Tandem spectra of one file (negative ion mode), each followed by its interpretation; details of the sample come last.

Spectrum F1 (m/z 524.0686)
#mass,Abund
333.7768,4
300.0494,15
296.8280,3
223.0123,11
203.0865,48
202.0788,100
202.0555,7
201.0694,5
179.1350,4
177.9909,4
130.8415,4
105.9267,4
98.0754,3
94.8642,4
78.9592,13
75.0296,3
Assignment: Tentative formulas, best first: C13H24N3O15P2- (70% of fragment height). RT 301 s. CE 30.

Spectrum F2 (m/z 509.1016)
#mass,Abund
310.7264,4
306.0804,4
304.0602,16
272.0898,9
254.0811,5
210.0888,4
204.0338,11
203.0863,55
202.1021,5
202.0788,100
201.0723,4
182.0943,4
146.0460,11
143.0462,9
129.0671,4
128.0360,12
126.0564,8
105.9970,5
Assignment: Not annotated. RT 301 s. CE 30.

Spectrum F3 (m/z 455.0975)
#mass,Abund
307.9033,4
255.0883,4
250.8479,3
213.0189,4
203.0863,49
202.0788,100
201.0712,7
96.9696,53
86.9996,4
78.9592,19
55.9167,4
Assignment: Tentatively flavin mononucleotide, Cc1cc2nc3c(O)nc(=O)nc-3n(CC(O)C(O)C(O)COP(=O)(O)O)c2cc1C (C17H21N4O9P, [M-H]-). Confidence 0.62. RT 301 s. CE 30.
Annotated peaks: 96.9696 H2O4P-; 78.9592 O3P-
Structure candidates for C17H21N4O9P [M-H]-, most likely first: flavin mononucleotide, Cc1cc2nc3c(O)nc(=O)nc-3n(CC(O)C(O)C(O)COP(=O)(O)O)c2cc1C, p=0.62; not listed, p=0.38

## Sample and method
Mass spectrometer: Thermo Orbitrap Exploris 120
Sample metadata: run type: pooled QC; chromatography: HILIC; ACQUITY UPLC BEH Amide (150 x 2.1 mm, 1.7 μm); material: Tumor cells
Data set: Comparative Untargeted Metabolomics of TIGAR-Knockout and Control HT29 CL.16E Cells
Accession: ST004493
